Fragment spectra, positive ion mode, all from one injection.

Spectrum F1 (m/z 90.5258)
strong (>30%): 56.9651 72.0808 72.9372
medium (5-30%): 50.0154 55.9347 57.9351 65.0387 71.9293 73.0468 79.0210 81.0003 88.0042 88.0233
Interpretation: No confident formula. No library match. Retention time: 7.8 min.

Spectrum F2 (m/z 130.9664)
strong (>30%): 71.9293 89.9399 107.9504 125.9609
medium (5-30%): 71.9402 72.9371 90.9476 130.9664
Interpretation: Reads as inorganic or metal-containing ion. Retention time: 7.9 min.

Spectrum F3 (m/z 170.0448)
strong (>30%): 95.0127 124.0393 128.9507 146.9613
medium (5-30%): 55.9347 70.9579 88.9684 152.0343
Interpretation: Ion formula C7H8NO4+; adduct and structure open. Some main peaks are unassigned, so the spectrum may be mixed. Retention time: 7.7 min.

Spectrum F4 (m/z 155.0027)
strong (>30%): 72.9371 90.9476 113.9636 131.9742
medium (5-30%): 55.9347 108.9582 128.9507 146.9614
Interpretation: Reads as inorganic or metal-containing ion. Retention time: 7.8 min.

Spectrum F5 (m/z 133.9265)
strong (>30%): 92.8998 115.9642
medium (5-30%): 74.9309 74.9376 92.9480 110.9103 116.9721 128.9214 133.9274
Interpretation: Reads as inorganic or metal-containing ion. Retention time: 7.8 min.

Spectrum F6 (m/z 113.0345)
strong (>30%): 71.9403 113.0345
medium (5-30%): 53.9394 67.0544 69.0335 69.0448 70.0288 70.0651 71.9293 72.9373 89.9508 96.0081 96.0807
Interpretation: Ion C4H5N2O2+, likely [M+H]+ of C4H4N2O2; structure open. Retention time: 7.8 min.

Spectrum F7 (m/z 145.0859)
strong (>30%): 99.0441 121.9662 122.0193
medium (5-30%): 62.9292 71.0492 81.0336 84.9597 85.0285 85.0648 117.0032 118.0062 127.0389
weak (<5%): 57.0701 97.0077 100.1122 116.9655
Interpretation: Ion C7H13O3+, likely [M+H]+ of C7H12O3; structure open. Retention time: 7.8 min.

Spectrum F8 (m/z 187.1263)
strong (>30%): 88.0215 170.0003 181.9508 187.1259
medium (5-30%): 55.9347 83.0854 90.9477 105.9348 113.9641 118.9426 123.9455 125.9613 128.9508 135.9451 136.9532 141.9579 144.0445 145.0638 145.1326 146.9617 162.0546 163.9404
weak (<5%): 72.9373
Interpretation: Ion formula C9H19N2S+; adduct and structure open. This scan alone may not settle the call. Retention time: 7.7 min.

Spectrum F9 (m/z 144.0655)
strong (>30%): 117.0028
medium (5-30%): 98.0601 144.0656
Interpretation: Ion formula C6H10NO3+; adduct and structure open. This scan alone may not settle the call. Some main peaks are unassigned, so the spectrum may be mixed. Retention time: 7.8 min.

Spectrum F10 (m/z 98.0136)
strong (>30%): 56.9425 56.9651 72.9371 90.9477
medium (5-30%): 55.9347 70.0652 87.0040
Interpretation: Reads as inorganic or metal-containing ion. Retention time: 7.8 min.

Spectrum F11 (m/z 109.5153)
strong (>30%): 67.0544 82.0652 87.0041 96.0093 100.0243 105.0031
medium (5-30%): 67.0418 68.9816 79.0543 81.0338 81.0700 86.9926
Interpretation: No confident formula. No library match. Retention time: 7.8 min.

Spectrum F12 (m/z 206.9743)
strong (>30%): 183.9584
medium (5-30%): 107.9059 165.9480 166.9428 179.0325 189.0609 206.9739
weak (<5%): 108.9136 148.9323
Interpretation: Reads as inorganic or metal-containing ion. Retention time: 7.8 min.

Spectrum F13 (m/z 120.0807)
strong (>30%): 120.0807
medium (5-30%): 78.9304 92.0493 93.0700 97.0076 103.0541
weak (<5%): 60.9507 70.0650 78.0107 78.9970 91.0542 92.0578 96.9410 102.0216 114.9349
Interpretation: Ion formula C8H10N+; adduct and structure open. Retention time: 7.8 min.

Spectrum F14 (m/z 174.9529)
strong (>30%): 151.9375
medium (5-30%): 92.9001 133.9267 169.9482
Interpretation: Reads as inorganic or metal-containing ion. Retention time: 7.8 min.

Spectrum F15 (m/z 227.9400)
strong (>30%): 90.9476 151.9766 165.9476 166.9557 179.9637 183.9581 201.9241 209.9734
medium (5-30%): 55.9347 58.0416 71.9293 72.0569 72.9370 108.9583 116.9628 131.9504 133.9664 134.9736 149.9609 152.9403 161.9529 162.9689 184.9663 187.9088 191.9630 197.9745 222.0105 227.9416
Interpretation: Reads as inorganic or metal-containing ion. Retention time: 7.8 min.

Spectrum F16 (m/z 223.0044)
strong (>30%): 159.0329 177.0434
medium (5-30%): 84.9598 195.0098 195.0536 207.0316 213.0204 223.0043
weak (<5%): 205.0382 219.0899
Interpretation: Reads as metal adduct ion. Retention time: 7.8 min.

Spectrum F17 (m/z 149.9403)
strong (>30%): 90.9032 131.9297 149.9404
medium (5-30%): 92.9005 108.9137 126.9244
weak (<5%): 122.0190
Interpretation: Reads as inorganic or metal-containing ion. Retention time: 7.8 min.

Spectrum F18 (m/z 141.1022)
strong (>30%): 99.0917 [C5H11N2+]
medium (5-30%): 82.0652 [C5H8N+] 100.0244 100.0759 [C5H10NO+] 115.0060 141.1022 [C7H13N2O+ precursor]
weak (<5%): 70.0652 [C4H8N+] 116.9719 117.9904
Interpretation: Tentatively N-(4-cyanobutyl)acetamide, CC(=O)NCCCCC#N (C7H12N2O, [M+H]+). Retention time: 7.8 min.
Structure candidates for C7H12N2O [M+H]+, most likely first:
N-(4-cyanobutyl)acetamide, CC(=O)NCCCCC#N (0.67)
something else (0.33)

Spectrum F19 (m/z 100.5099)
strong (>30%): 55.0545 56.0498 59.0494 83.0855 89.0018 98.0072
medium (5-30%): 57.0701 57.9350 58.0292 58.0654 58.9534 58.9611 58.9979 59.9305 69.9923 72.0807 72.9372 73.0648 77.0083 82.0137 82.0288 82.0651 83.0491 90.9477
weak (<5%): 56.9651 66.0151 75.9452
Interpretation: No confident formula. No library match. Retention time: 7.9 min.

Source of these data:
Organism or sample type: Homo sapiens
Sample: material: plasma; method: LC-MS/MS positive, data-dependent MS2 setting IE1
Dataset: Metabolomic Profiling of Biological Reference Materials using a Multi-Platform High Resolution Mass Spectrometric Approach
